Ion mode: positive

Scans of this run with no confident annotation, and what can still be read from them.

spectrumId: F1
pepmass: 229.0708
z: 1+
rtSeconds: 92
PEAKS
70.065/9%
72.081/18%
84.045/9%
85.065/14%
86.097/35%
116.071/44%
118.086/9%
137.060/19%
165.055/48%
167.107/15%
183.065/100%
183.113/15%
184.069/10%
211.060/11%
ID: Precursor loses H2O to 211.060, CH2O2 to 183.065, CH2O2 + H2O to 165.055. Small ions: 137.060 C8H9O2+, 85.065 C5H9O+, 84.045 C4H6NO+, 70.065 C4H8N+.

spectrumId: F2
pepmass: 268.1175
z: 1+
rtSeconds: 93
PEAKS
70.065/19% [C4H8N+ (C9H10O5 lost)]
84.081/17% [C5H10N+ (C8H8O5 lost)]
86.060/100% [C4H8NO+ (C9H10O4 lost)]
87.044/11% [C4H7O2+ (C9H11NO3 lost)]
96.044/28% [C5H6NO+ (C8H12O4 lost)]
104.071/24% [C4H10NO2+ (C9H8O3 lost)]
120.081/31% [C8H10N+ (C5H8O5 lost)]
121.084/21%
123.044/53% [C7H7O2+ (C6H11NO3 lost)]
134.097/17% [C9H12N+ (C4H6O5 lost)]
152.071/11% [C8H10NO2+ (C5H8O3 lost)]
165.055/43% [C9H9O3+ (C4H9NO2 lost)]
221.128/18%
268.117/17% [C13H18NO5+ (precursor)]
ID: The ion is C13H18NO5+. This scan alone may not settle the call. (p = 0.91)

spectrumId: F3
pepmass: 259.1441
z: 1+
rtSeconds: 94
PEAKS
70.065/5% [C4H8N+ (C11H11NO2 lost)]
84.081/2% [C5H10N+ (C10H9NO2 lost)]
86.096/3% [C5H12N+ (C10H7NO2 lost)]
95.049/4% [C6H7O+ (C9H12N2O lost)]
99.044/2% [C5H7O2+ (C10H12N2 lost)]
109.065/3% [C7H9O+ (C8H10N2O lost)]
115.021/3%
136.076/4% [C8H10NO+ (C7H9NO lost)]
142.032/11%
207.102/3%
215.118/3% [C13H15N2O+ (C2H4O lost)]
232.072/2%
241.064/5%
259.144/100% [C15H19N2O2+ (precursor)]
ID: Best ion formula, uncertain: C15H19N2O2+. Another ion of the same compound would help confirm this. (p = 0.59)

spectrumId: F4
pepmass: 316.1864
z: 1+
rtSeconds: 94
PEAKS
70.065/13% [C4H8N+]
84.081/3%
86.096/27% [C5H12N+]
87.044/14% [C4H7O2+]
87.056/4% [C3H7N2O+]
116.071/100% [C5H10NO2+]
117.074/5%
173.129/57% [C8H17N2O2+ (C6H9NO3 lost)]
174.132/5%
175.097/3%
199.181/3%
201.124/11% [C9H17N2O3+ (C5H9NO2 lost)]
216.102/3%
243.080/3%
ID: Likely formula C14H25N3O5 ([M+H]+, ion C14H26N3O5+). Class: Carboxylic acids and derivatives. (p = 0.97).
Possible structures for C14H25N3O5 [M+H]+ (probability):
  Ser-Ile-Pro, CCC(C)C(NC(=O)C(N)CO)C(=O)N1CCCC1C(=O)O: 0.22
  Ser-Leu-Pro, CC(C)CC(NC(=O)C(N)CO)C(=O)N1CCCC1C(=O)O: 0.17
  something else: 0.61

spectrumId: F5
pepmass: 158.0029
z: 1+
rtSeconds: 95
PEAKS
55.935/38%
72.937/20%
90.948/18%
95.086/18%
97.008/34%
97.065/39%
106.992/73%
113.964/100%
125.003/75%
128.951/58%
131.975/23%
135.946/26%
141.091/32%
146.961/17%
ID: Likely iron adduct ion: FeC5H10O2+. (p = 0.97)

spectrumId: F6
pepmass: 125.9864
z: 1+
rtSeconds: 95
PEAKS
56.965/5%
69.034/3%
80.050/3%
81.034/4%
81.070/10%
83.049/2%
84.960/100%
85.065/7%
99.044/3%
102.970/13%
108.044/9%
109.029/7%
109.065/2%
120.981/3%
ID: Likely calcium adduct ion: CaC3H4NO2+. (p = 0.65)

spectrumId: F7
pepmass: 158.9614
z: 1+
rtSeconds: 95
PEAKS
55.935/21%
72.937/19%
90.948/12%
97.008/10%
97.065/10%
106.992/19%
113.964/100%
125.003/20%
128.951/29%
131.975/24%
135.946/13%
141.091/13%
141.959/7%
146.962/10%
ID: Reads as inorganic or metal-containing ion. (p = 0.80)

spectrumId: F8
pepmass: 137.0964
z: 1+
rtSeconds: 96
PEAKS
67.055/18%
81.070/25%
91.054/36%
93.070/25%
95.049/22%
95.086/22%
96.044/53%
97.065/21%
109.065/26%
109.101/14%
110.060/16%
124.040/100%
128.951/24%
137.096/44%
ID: Best ion formula, uncertain: C9H13O+. May be an in-source fragment.
